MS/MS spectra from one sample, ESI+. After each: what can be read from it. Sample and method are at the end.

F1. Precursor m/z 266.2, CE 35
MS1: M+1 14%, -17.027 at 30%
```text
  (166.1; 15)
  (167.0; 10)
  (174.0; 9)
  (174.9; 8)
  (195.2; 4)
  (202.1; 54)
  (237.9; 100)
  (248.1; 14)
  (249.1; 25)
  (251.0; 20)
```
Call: Best ion formula, uncertain: C13H32NO4+. The call may need more than this one scan. Elutes at 1292 s.

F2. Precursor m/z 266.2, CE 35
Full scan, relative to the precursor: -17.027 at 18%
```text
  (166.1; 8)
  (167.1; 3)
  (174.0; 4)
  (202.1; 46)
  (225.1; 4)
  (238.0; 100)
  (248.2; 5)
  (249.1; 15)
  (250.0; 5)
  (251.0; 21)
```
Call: Best ion formula, uncertain: C13H32NO4+. The call may need more than this one scan. Elutes at 1294 s.

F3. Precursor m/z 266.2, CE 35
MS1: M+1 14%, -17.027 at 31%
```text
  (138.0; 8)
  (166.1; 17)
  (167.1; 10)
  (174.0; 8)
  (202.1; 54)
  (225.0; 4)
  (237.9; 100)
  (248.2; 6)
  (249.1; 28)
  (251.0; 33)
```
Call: Best ion formula, uncertain: C13H32NO4+. The call may need more than this one scan. Elutes at 1296 s.

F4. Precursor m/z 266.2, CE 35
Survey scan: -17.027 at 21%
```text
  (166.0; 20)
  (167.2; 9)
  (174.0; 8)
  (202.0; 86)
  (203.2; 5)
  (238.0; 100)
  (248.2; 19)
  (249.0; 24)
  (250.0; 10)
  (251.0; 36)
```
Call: Best ion formula, uncertain: C13H32NO4+. The call may need more than this one scan. Elutes at 1301 s.

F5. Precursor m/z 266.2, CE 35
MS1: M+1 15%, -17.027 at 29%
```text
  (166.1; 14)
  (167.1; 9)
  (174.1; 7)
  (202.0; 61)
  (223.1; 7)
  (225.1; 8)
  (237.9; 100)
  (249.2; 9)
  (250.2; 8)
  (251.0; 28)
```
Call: Best ion formula, uncertain: C13H32NO4+. The call may need more than this one scan. Elutes at 1310 s.

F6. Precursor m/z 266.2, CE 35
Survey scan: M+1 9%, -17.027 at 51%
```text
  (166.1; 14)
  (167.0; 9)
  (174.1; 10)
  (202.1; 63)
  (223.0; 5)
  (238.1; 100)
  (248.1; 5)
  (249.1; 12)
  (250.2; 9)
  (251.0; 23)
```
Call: Best ion formula, uncertain: C13H32NO4+. The call may need more than this one scan. Elutes at 1315 s.

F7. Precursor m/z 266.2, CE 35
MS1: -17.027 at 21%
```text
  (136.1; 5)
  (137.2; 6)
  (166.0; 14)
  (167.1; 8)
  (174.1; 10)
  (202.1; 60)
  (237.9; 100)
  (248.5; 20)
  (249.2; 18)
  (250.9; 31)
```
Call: Best ion formula, uncertain: C13H32NO4+. The call may need more than this one scan. Elutes at 1317 s.

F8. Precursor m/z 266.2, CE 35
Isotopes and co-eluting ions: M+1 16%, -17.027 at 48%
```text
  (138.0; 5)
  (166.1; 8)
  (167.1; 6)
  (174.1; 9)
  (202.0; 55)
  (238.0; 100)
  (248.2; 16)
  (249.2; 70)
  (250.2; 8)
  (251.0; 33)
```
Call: Best ion formula, uncertain: C13H32NO4+. The call may need more than this one scan. Elutes at 1319 s.

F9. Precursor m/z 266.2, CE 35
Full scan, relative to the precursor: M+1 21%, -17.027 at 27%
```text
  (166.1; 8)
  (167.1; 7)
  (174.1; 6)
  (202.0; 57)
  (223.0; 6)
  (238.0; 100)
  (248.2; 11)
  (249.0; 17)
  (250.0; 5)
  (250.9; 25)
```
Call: Best ion formula, uncertain: C13H32NO4+. The call may need more than this one scan. Elutes at 1323 s.

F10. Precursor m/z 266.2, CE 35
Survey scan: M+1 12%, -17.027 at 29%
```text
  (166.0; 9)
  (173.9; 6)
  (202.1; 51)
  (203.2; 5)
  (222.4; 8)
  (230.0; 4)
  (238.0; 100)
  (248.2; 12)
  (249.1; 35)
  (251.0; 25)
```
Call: Best ion formula, uncertain: C13H32NO4+. The call may need more than this one scan. Elutes at 1330 s.

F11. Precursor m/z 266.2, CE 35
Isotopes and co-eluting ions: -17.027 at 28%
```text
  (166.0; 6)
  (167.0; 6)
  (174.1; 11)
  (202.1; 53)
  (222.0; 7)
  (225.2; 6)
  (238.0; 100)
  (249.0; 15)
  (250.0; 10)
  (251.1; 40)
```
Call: Best ion formula, uncertain: C13H32NO4+. The call may need more than this one scan. Elutes at 1332 s.

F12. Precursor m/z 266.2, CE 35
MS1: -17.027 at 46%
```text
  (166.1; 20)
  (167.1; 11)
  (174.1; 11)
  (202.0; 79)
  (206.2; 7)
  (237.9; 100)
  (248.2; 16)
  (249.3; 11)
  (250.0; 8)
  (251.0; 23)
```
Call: Best ion formula, uncertain: C13H32NO4+. The call may need more than this one scan. Elutes at 1339 s.

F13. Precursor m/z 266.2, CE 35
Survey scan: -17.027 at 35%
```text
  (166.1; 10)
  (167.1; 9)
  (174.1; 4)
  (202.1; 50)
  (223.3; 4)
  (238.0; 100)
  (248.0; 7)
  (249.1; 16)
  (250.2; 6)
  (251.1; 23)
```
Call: Best ion formula, uncertain: C13H32NO4+. The call may need more than this one scan. Elutes at 1341 s.

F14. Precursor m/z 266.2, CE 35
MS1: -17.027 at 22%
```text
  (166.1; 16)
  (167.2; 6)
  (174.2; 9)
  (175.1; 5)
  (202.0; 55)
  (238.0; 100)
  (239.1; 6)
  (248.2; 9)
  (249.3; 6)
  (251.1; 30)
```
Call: Best ion formula, uncertain: C13H32NO4+. The call may need more than this one scan. Elutes at 1344 s.

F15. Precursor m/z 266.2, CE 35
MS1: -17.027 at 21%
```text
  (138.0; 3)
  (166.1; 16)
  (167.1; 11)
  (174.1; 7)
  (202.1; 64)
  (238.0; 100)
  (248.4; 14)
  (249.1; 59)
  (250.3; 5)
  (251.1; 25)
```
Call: Best ion formula, uncertain: C13H32NO4+. The call may need more than this one scan. Elutes at 1347 s.

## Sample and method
Species named by the depositors: Brassica oleracea var. capitata
Mass spectrometer: LTQ-FT (Thermo Fisher Scientific)
Run details: tissue: leaf; cultivar: Satsukiou; organism: Brassica oleracea var. capitata
Data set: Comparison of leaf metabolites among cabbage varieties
